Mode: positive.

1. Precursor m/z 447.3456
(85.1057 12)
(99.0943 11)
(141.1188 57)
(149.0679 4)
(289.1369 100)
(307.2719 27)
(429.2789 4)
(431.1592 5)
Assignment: Ion formula probably C28H47O4+. A better scan would help confirm this. Some main peaks are unassigned, so the spectrum may be mixed. It comes off at 4045 s.

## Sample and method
Species: Homo sapiens
Acquired on: LTQ Orbitrap Velos
Study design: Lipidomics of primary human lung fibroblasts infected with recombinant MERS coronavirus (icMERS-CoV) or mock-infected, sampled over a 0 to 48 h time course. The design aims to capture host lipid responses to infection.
Sample: material: primary lung fibroblasts; time: 0 h; treatment: mock infection (control); method: lipidomics LC-MS/MS, HSST3 column, positive mode
Study: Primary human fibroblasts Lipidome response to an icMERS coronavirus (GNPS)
